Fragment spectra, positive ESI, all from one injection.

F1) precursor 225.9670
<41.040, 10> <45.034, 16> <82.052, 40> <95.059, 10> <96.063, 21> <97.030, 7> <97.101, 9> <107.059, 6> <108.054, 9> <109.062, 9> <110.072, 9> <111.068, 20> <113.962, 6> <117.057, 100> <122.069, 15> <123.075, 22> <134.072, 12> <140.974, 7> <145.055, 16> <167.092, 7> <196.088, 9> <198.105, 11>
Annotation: Formula: undetermined. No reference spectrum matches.

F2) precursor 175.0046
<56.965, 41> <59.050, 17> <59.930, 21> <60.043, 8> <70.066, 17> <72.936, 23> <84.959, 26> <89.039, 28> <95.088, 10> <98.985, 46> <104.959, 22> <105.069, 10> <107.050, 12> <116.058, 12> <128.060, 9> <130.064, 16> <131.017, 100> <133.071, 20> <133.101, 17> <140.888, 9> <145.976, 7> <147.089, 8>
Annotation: Formula: undetermined. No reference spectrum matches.

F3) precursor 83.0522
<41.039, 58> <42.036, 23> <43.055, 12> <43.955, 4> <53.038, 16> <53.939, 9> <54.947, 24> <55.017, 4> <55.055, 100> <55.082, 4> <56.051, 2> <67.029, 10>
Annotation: Formula: undetermined. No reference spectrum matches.

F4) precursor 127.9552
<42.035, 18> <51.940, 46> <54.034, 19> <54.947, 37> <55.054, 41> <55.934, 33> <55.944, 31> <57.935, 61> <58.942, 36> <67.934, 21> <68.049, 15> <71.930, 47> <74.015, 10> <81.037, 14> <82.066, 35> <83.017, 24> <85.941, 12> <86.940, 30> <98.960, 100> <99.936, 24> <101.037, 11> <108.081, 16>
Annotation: Neutral losses: C2H4O2 to 67.934. Formula: undetermined. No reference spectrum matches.

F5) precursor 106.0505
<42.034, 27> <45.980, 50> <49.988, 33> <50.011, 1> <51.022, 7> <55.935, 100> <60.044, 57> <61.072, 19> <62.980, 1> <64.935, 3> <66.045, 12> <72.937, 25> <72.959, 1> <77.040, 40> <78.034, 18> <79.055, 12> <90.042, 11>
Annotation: Neutral losses: CH2O2 to 60.044, CH2O2 + H2O to 42.034. Tentative composition C3H8NO3+. A better scan would help confirm this. Some main peaks are unassigned, so the spectrum may be mixed.

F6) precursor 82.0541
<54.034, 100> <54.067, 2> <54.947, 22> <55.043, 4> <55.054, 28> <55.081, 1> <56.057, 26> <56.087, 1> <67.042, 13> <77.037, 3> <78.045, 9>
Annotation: Low-mass fragments fit 54.034 C3H4N+. Formula: undetermined. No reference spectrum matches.

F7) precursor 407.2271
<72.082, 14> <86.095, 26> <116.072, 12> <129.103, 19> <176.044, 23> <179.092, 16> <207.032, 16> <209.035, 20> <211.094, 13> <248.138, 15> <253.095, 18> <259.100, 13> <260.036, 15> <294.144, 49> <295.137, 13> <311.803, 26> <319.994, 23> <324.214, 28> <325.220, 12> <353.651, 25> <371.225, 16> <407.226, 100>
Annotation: Low-mass fragments fit 129.103 C6H13N2O+. Formula: undetermined. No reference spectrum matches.

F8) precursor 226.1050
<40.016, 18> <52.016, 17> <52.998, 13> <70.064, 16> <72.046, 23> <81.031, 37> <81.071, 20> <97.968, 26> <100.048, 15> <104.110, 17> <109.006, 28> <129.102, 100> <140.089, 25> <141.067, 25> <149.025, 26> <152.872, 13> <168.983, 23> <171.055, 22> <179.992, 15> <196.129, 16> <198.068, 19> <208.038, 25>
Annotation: Low-mass fragments fit 70.064 C4H8N+. Often a marker: 70.064 (proline immonium); isomers are possible. Formula: undetermined. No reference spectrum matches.

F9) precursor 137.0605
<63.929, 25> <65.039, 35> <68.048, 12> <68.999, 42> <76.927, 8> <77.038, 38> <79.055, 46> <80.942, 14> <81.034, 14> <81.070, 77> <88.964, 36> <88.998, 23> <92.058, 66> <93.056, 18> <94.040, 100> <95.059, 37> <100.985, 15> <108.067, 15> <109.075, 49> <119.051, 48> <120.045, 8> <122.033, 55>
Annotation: Neutral losses: C2H4O2 to 77.038. C8H9O2+; most likely C8H8O2 as [M+H]+. No structure assigned. Some main peaks are unassigned, so the spectrum may be mixed.

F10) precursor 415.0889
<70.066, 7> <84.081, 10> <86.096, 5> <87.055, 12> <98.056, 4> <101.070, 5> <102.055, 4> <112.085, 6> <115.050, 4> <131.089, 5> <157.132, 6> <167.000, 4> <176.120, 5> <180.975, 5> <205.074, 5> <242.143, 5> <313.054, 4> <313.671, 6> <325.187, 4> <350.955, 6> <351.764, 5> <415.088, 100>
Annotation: Low-mass fragments fit 87.055 C3H7N2O+, 84.081 C5H10N+, 70.066 C4H8N+. Often a marker: 84.081 (lysine or pipecolate immonium), 70.066 (proline immonium); isomers are possible. Formula: undetermined. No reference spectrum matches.

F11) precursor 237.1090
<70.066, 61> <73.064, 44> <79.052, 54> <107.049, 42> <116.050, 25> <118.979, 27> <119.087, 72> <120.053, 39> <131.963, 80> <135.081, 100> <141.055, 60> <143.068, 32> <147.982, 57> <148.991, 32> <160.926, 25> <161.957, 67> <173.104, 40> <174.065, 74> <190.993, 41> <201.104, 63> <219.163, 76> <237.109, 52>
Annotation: Low-mass fragments fit 70.066 C4H8N+. Often a marker: 70.066 (proline immonium); isomers are possible. Formula: undetermined. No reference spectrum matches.

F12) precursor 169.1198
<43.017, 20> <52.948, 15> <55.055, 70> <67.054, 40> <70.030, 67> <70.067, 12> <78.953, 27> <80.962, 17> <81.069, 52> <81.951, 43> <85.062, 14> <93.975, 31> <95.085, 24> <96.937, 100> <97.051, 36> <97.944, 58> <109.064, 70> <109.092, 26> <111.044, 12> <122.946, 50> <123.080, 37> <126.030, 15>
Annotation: Low-mass fragments fit 43.017 C2H3O+. Formula: undetermined. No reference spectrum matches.

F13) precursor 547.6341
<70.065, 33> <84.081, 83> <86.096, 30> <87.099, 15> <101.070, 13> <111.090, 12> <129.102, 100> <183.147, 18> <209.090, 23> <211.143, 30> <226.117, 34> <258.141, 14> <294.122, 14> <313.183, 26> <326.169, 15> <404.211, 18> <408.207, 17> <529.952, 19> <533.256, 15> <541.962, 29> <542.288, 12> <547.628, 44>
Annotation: Low-mass fragments fit 86.096 C5H12N+, 84.081 C5H10N+, 70.065 C4H8N+. Often a marker: 86.096 (leucine or isoleucine immonium), 84.081 (lysine or pipecolate immonium), 70.065 (proline immonium); isomers are possible. Formula: undetermined. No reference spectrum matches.

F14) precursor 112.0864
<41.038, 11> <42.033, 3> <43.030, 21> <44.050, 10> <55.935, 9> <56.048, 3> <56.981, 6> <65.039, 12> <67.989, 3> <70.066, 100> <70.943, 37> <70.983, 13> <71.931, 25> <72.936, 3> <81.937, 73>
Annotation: C5H10N3+; most likely C5H9N3 as [M+H]+. No structure assigned. Some main peaks are unassigned, so the spectrum may be mixed.

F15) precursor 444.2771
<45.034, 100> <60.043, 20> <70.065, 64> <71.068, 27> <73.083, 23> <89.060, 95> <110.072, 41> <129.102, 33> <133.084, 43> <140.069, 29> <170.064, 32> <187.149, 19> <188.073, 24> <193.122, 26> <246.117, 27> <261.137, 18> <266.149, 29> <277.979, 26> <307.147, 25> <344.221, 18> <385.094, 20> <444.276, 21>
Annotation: Low-mass fragments fit 89.060 C4H9O2+, 70.065 C4H8N+, 45.034 C2H5O+. Often a marker: 89.060 (polyethylene glycol unit), 70.065 (proline immonium); isomers are possible. Formula: undetermined. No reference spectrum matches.

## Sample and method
Organism: Homo sapiens
Mass spectrometer: 6545 Q-TOF LC/MS
Study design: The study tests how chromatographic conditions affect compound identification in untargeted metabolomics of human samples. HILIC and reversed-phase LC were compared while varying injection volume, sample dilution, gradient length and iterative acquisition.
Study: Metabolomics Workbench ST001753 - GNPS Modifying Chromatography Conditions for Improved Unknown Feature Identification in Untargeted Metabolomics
Keywords: GNPS
